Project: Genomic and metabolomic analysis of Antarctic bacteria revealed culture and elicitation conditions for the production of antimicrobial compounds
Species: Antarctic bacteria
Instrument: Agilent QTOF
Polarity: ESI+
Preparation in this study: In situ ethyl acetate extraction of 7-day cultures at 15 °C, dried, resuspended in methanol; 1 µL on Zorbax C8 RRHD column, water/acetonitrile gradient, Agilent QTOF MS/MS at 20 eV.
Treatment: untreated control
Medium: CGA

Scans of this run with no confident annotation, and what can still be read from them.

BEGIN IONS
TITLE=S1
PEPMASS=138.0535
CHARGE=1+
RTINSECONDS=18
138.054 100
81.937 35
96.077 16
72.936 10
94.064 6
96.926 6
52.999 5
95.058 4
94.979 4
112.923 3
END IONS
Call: Ion formula probably C7H8NO2+.

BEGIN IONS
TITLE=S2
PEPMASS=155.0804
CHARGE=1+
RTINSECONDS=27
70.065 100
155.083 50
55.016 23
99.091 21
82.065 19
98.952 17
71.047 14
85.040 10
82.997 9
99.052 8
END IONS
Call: Tentative formulas, best first: C7H11N2O2+ 0.82. Top candidate: [M+H]+ of C7H10N2O2. If C7H11N2O2+: fragments: 99.091 C5H11N2+, 85.040 C3H5N2O+, 82.065 C5H8N+, 71.047 C4H7O+, 70.065 C4H8N+, 55.016 C3H3O+. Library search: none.

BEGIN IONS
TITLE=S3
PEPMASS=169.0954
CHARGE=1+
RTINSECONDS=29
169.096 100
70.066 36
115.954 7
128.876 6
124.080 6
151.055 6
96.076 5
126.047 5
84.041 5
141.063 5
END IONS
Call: The ion is C8H13N2O2+. A better scan would help confirm this.

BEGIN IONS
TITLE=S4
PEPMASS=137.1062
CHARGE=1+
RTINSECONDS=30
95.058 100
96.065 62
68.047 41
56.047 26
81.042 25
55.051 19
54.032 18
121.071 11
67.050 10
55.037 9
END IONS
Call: The ion is C8H13N2+. A better scan would help confirm this. Some main peaks are unassigned, so the spectrum may be mixed.

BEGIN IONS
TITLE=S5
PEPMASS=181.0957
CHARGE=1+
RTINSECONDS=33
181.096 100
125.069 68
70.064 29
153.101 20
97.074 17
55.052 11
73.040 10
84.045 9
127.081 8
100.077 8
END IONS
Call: Ion formula probably C9H13N2O2+.
Peaks:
  181.096: precursor
  153.101: C8H13N2O+ loss of CO
  125.069: C6H9N2O+ loss of C3H4O
  100.077: C5H10NO+ loss of C4H3NO
  97.074: C5H9N2+ loss of C4H4O2
  84.045: C4H6NO+ loss of C5H7NO
  73.040: C2H5N2O+
  70.064: C4H8N+

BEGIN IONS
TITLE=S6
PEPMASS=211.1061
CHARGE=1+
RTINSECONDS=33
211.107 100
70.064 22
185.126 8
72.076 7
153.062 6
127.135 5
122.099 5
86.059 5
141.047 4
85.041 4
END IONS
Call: Ion formula probably C10H15N2O3+. A better scan would help confirm this.

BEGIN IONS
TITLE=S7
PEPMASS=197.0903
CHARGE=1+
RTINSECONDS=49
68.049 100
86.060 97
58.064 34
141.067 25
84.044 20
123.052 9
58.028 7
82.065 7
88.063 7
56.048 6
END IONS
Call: Ion C9H13N2O3+, likely [M+H]+ of C9H12N2O3; structure open.
Peaks:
  141.067: C6H9N2O2+ loss of C3H4O
  86.060: C4H8NO+
  84.044: C4H6NO+
  82.065: C5H8N+
  68.049: C4H6N+
  58.064: C3H8N+
  58.028: C2H4NO+
Ranked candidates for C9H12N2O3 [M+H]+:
  C=CCN1C(=O)N2CCCC2(O)C1=O 0.04
  C=CCN1C(=O)C2CC(O)CN2C1=O (in silico) 0.03
  C=CC1NC(=O)C2CC(O)CN2C1=O (in silico) 0.03
  O=C1C2CC(O)CN2C(=O)N1C1CC1 (in silico) 0.03
  not listed 0.87

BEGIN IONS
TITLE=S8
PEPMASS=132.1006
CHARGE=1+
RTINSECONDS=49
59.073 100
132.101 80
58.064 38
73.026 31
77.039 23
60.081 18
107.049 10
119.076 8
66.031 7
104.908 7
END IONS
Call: The ion is C6H14NO2+. A better scan would help confirm this.
Peaks:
  132.101: precursor
  60.081: C3H10N+ loss of C3H4O2
  58.064: C3H8N+ loss of C3H6O2
Ranked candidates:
  (2-hydroxy-3-oxopropyl)-trimethylazanium, C[N+](C)(C)CC(O)C=O as [M]+ 0.17
  Beta-alanine betaine, C[N+](C)(C)CCC(=O)[O-] as [M+H]+ 0.13
  not listed 0.70

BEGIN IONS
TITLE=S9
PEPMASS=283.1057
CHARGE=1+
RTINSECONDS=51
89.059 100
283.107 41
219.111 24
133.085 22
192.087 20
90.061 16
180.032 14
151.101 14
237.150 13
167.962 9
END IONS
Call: Ion formula probably C16H15N2O3+. A better scan would help confirm this.
Ranked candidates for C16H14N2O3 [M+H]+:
  (1-methyl-5-nitro-3-phenylindol-2-yl)methanol, Cn1c(CO)c(-c2ccccc2)c2cc([N+](=O)[O-])ccc21 0.26
  not listed 0.74

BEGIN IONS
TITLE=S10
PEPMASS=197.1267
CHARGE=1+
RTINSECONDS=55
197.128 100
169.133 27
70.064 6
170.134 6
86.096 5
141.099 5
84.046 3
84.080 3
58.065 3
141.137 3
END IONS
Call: Ion formula probably C10H17N2O2+.
Peaks:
  197.128: precursor
  169.133: C9H17N2O+ loss of CO
  141.137: C8H17N2+ loss of C2O2
  86.096: C5H12N+
  84.080: C5H10N+
  70.064: C4H8N+
  58.065: C3H8N+

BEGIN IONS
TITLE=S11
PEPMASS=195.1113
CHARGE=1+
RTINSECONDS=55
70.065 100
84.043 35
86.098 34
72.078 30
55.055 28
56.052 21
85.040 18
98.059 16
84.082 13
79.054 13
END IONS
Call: Ion C10H15N2O2+, likely [M+H]+ of C10H14N2O2; structure open. A better scan would help confirm this.
Peaks:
  98.059: C5H8NO+ loss of C5H7NO
  86.098: C5H12N+
  85.040: C3H5N2O+
  84.043: C4H6NO+
  79.054: C6H7+
  70.065: C4H8N+
  55.055: C4H7+
Ranked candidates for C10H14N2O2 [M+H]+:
  O=C1C2CCCN2C(=O)C2CCCN12 0.22
  not listed 0.78

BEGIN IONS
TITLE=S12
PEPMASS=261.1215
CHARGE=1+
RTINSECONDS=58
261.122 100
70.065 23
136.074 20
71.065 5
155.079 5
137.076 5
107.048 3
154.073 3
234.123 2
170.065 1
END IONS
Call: Likely cyclo(tyrosyl-prolyl), O=C1NC(Cc2ccc(O)cc2)C(=O)N2CCCC12 or a close isomer (C14H16N2O3, [M+H]+). A better scan would help confirm this.
Peaks:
  261.122: precursor
  136.074: C8H10NO+
  107.048: C7H7O+
  70.065: C4H8N+
Ranked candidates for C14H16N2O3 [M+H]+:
  cyclo(tyrosyl-prolyl), O=C1NC(Cc2ccc(O)cc2)C(=O)N2CCCC12 0.79
  O=C1NC2CCCN(C2=O)C1Cc1ccc(O)cc1 0.05
  not listed 0.16

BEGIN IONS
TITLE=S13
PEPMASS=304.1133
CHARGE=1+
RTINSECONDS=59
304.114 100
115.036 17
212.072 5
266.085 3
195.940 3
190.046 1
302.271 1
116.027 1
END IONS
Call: Ion formula probably C14H19NNaO5+. A better scan would help confirm this.
Peaks:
  304.114: precursor
  212.072: C13H10NO2+ loss of CH9NaO3
  190.046: C8H9NNaO3+
  115.036: C3H8NaO3+

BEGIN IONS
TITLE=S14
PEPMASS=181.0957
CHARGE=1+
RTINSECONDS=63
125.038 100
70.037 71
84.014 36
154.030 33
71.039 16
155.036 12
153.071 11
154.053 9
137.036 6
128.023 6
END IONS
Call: The ion is C9H13N2O2+. A better scan would help confirm this. Some main peaks are unassigned, so the spectrum may be mixed.

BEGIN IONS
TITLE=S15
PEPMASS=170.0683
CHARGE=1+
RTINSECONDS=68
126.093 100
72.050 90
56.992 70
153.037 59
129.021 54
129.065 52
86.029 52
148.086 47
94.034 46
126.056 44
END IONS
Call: Low-mass fragments fit 126.056 C6H8NO2+. Formula: undetermined. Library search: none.

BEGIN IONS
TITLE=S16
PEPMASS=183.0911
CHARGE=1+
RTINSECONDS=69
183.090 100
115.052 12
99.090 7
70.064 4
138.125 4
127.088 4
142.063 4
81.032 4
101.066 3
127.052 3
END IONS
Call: Ion formula probably C12H11N2+.

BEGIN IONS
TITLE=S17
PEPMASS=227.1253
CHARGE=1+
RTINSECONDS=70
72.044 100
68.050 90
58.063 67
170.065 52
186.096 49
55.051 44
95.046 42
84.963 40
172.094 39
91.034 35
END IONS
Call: Low-mass fragments fit 68.050 C4H6N+. Formula: undetermined. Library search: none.

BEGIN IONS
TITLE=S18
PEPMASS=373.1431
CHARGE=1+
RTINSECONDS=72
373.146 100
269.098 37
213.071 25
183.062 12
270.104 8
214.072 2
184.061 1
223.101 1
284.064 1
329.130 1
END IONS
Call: Ion formula probably C15H26NaO9+.
Peaks:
  373.146: precursor
  269.098: C11H18NaO6+
  213.071: C8H14NaO5+
  183.062: C7H12NaO4+
Ranked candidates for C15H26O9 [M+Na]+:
  CC(O)CC(=O)OC(C)CC(=O)OC(C)CC(=O)OCC(O)CO 0.08
  2,3-bis(3-hydroxybutanoyloxy)propyl 3-hydroxybutanoate, CC(O)CC(=O)OCC(COC(=O)CC(C)O)OC(=O)CC(C)O 0.05
  not listed 0.87

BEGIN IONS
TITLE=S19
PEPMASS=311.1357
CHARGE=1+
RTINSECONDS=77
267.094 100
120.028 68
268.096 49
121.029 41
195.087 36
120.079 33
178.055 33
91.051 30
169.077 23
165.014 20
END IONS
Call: Ion formula probably C18H19N2O3+. A better scan would help confirm this. Some main peaks are unassigned, so the spectrum may be mixed.

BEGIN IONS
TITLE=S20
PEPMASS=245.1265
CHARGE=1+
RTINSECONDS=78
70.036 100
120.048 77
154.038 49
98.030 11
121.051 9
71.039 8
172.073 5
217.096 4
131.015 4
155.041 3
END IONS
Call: Ion formula probably C14H17N2O2+. A better scan would help confirm this. Some main peaks are unassigned, so the spectrum may be mixed.

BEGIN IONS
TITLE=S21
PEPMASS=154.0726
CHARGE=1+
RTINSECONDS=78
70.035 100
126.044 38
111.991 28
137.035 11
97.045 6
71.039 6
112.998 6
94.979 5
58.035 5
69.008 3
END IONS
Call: Ion formula probably C5H8N5O+. A better scan would help confirm this.

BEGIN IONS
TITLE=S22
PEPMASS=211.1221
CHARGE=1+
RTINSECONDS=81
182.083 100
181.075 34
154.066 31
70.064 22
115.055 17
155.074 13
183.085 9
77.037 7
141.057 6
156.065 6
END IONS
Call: Tentatively 1-propyl-9H-pyrido[3,4-b]indole, CCCc1nccc2c1[nH]c1ccccc12 (C14H14N2, [M+H]+).
Peaks:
  181.075: C12H9N2+ loss of C2H6
  154.066: C11H8N+ loss of C3H7N
  115.055: C9H7+ loss of C5H8N2
  77.037: C6H5+
  70.064: C4H8N+
Ranked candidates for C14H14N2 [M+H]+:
  1-propyl-9H-pyrido[3,4-b]indole, CCCc1nccc2c1[nH]c1ccccc12 0.63
  not listed 0.37

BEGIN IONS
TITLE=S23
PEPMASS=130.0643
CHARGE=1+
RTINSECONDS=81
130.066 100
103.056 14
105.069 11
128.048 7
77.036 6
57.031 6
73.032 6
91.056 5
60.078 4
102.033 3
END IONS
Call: Ion C9H8N+, likely [M+H]+ of C9H7N; structure open.

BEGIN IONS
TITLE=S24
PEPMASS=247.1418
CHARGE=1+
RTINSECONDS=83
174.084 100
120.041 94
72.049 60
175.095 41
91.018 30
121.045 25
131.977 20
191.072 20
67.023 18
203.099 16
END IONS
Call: Ion formula probably C14H19N2O2+. A better scan would help confirm this. Some main peaks are unassigned, so the spectrum may be mixed.

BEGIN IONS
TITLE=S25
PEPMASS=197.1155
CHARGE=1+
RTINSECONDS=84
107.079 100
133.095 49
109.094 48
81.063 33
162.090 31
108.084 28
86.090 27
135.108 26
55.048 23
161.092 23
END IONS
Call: Ion formula probably C11H17O3+. Another ion of the same compound would help confirm this. Some main peaks are unassigned, so the spectrum may be mixed.

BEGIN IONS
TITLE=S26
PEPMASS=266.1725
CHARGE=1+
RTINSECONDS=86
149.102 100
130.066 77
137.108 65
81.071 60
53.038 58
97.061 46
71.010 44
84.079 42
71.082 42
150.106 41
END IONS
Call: Ion formula probably C15H24NO3+. A better scan would help confirm this. Some main peaks are unassigned, so the spectrum may be mixed.

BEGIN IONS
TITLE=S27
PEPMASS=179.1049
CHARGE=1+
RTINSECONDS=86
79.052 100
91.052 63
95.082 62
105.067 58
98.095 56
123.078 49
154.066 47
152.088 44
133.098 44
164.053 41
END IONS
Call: Ion formula probably C11H15O2+. Some main peaks are unassigned, so the spectrum may be mixed.

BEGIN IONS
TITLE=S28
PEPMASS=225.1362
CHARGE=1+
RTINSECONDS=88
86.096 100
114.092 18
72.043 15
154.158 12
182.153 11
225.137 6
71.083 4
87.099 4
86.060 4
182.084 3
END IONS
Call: Ion C15H17N2+, likely [M+H]+ of C15H16N2; structure open. A better scan would help confirm this.
Peaks:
  225.137: precursor
  86.096: C5H12N+

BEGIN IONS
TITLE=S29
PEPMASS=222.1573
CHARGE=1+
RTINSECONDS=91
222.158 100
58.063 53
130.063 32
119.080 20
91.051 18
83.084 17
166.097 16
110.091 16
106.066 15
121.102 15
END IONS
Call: Low-mass fragments fit 83.084 C6H11+. Formula: undetermined. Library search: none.

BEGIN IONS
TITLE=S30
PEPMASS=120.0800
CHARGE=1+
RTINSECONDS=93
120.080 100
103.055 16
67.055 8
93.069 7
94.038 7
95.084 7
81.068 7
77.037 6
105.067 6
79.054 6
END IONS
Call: The ion is C8H10N+.
